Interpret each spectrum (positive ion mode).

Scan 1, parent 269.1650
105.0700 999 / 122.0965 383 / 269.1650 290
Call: Tentatively 1,3-Diphenethylurea, O=C(NCCc1ccccc1)NCCc1ccccc1 (C17H20N2O, [M+H]+). Confidence 0.55. tR 244 s.
Structure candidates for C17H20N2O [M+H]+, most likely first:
- 1,3-Diphenethylurea, O=C(NCCc1ccccc1)NCCc1ccccc1, p=0.55
- none of these, p=0.45

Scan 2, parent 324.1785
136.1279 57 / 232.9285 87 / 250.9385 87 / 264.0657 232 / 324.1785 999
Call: Composition C15H27NNaO5+; not identified further. Another ion of the same compound would help confirm this. tR 245 s.

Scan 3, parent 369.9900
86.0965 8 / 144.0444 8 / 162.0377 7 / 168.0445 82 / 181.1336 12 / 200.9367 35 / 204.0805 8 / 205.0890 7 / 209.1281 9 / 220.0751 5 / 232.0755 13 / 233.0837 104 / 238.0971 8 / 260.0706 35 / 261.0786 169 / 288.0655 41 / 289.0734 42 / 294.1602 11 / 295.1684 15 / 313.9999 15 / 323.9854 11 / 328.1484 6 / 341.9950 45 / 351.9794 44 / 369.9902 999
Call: Mass differences fit H2O to 351.9794, CO to 341.9950. Formula: undetermined. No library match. tR 247 s.

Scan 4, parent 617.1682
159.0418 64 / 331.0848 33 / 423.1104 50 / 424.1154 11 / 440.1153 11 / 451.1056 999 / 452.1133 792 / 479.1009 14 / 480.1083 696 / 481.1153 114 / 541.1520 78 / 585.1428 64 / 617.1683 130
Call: Ion C37H26N2NaO6+, likely [M+Na]+ of C37H26N2O6; structure open. Confidence 0.76. tR 252 s.
Structure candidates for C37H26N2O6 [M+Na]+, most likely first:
- COC(c1ccc(O)cc1)C1(O)C(=O)C(=C2C(=O)C(=Cc3ccc(O)cc3)c3[nH]c4ccccc4c32)c2c1[nH]c1ccccc21 (in silico), p=0.14
- COC1(C(O)c2ccc(O)cc2)C(=O)C(=C2C(=O)C(=Cc3ccc(O)cc3)c3[nH]c4ccccc4c32)c2c1[nH]c1ccccc21 (in silico), p=0.03
- none of these, p=0.83

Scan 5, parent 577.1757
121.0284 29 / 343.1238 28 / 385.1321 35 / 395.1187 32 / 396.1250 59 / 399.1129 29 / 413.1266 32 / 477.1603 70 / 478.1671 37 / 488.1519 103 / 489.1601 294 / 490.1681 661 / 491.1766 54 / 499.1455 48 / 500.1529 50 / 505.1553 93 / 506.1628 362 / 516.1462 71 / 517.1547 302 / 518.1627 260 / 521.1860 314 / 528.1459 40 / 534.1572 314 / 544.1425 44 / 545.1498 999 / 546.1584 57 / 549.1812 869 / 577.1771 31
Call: Mass differences fit CO to 549.1812, CH4O to 545.1498, C2H4O2 to 517.1547. Ion formula probably C37H25N2O5+. Confidence 0.52. tR 252 s.

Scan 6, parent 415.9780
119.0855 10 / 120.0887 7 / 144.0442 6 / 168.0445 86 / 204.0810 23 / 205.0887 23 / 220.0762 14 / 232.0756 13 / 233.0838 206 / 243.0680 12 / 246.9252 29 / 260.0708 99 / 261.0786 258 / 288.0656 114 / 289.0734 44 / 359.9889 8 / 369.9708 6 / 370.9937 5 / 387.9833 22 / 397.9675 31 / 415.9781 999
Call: Mass differences fit H2O to 397.9675. Tentative formulas, best first: C18H11BrNO6+ (score 0.09, explains 89%). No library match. tR 253 s.

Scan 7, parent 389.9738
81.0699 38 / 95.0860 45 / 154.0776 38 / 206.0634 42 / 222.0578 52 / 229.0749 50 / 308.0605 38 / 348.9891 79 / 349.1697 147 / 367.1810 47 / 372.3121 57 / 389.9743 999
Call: Composition C18H10BrNNaO3+; not identified further. Another ion of the same compound would help confirm this. tR 256 s.

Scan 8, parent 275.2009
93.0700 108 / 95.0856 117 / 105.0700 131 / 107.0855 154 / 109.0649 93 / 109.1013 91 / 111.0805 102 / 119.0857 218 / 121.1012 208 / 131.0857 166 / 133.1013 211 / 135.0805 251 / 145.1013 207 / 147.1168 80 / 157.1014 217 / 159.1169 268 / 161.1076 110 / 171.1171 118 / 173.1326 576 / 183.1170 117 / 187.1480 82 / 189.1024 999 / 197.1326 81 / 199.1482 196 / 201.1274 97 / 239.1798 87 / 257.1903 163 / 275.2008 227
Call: Mass differences fit H2O to 257.1903. Composition C18H27O2+; not identified further. Likely class: Prenol lipids. Confidence 1.00. tR 256 s.

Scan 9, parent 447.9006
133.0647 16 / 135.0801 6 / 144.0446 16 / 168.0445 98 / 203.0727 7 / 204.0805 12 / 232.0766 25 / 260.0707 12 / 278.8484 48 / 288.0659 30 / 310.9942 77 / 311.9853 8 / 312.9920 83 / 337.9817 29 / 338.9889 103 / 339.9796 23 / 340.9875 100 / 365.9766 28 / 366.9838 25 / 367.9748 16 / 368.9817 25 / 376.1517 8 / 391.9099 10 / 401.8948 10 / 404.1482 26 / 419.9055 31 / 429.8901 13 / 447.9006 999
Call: Mass differences fit H2O to 429.8901, CO to 419.9055. Low-mass fragments fit 135.0801 C9H11O+. Formula: undetermined. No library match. tR 258 s.

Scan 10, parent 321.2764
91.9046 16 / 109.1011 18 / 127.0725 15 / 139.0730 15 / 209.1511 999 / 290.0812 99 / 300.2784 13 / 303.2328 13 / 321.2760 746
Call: Formula: undetermined. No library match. tR 261 s.

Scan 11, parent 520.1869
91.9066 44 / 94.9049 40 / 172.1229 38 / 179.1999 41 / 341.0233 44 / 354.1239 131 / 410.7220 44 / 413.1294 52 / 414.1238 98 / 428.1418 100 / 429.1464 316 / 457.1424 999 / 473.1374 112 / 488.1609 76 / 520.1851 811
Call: Tentative formulas, best first: C31H26N3O5+ (score 0.35, explains 73%). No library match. tR 263 s.

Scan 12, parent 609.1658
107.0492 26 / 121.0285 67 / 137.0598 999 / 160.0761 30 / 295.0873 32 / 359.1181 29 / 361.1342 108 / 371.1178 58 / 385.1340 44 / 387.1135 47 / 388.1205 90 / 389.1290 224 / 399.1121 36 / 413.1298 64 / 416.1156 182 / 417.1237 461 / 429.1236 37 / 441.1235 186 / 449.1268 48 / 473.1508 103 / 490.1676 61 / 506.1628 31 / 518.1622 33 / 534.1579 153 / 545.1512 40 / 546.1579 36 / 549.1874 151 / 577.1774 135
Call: Tentative formulas, best first: C28H35O11P2+ (score 0.10, explains 100%). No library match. tR 265 s.

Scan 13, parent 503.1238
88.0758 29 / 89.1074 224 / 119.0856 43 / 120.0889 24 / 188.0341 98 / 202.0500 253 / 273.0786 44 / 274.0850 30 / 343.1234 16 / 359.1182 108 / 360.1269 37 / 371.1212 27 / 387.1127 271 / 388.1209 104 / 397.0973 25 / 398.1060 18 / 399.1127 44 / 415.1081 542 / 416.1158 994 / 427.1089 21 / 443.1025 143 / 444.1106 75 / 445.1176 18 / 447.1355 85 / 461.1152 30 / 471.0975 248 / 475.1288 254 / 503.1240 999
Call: Mass differences fit CO to 475.1288, CH4O to 471.0975, C2H4O2 to 443.1025. Low-mass fragments fit 89.1074 C4H13N2+. Tentative formulas, best first: C30H19N2O6+ (score 0.25, explains 98%). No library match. tR 266 s.

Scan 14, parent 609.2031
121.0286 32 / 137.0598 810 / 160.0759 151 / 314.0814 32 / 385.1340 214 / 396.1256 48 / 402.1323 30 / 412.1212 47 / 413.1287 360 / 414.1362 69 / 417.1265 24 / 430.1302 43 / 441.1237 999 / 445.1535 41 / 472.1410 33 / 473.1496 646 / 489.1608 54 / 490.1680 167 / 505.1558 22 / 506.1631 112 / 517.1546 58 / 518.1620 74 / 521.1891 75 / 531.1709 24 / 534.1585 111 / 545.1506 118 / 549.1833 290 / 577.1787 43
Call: Mass differences fit C2H4O2 to 549.1833. Tentatively COC(c1ccc(O)cc1)C1(OC)C(=O)C(=C2C(=O)C(=Cc3ccc(O)cc3)c3[nH]c4ccccc4c32)c2c1[nH]c1ccccc21 or a related isomer (C38H28N2O6, [M+H]+). Confidence 0.51. tR 269 s.
Structure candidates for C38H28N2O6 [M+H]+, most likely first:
- COC(c1ccc(O)cc1)C1(OC)C(=O)C(=C2C(=O)C(=Cc3ccc(O)cc3)c3[nH]c4ccccc4c32)c2c1[nH]c1ccccc21, p=0.41
- none of these, p=0.59

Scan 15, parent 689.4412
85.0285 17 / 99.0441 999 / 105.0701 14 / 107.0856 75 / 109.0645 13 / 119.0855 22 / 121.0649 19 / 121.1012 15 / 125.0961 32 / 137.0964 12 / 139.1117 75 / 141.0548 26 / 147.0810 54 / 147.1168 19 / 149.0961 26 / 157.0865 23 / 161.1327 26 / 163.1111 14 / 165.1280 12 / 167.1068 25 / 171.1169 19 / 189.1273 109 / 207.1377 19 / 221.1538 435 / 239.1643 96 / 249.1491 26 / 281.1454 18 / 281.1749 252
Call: Low-mass fragments fit 139.1117 C9H15O+, 107.0856 C8H11+, 99.0441 C5H7O2+. Tentative formulas, best first: C43H61O7+ (score 0.60, explains 100%); C36H66O10P+ (score 0.12, explains 100%). The first would be C43H60O7 as [M+H]+. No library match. tR 276 s.

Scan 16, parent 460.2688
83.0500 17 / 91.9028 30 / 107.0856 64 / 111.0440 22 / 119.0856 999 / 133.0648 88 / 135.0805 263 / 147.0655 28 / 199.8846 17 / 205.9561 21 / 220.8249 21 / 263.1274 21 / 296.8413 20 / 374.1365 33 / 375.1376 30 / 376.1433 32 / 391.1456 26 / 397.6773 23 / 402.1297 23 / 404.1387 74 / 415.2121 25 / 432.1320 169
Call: Ion formula probably C26H38NO6+. This scan alone may not settle the call. Confidence 0.69. tR 277 s.

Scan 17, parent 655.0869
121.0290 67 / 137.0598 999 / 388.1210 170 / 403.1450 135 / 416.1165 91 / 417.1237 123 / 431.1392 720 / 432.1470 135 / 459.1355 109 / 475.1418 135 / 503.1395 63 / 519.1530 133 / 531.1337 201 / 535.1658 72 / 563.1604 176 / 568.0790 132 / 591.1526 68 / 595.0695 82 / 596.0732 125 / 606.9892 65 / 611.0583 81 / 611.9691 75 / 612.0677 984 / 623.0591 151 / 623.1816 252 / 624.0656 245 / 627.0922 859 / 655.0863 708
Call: Mass differences fit CO to 627.0922. Low-mass fragments fit 137.0598 C8H9O2+. Formula: undetermined. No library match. tR 281 s.

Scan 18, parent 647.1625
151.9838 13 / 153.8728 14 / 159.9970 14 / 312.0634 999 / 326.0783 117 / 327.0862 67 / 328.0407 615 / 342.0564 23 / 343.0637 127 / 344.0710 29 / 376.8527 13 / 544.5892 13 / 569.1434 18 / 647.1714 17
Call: Tentative formulas, best first: C31H27N4O12+ (score 0.12, explains 85%). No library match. tR 282 s.

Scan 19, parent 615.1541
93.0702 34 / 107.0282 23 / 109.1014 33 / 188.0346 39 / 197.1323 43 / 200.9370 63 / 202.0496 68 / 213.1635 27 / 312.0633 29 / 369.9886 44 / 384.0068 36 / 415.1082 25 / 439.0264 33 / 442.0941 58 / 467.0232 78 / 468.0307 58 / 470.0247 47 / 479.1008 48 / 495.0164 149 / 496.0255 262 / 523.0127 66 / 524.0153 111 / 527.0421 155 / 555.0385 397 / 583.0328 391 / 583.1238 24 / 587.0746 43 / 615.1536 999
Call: Ion formula probably C37H24N2NaO6+. Another ion of the same compound would help confirm this. Much of the strong signal is not assigned to this ion. tR 283 s.

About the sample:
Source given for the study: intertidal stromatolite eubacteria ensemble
Mass spectrometer: Q Exactive
Preparation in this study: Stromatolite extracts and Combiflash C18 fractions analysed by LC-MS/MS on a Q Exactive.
Sample: setting: intertidal pool
Data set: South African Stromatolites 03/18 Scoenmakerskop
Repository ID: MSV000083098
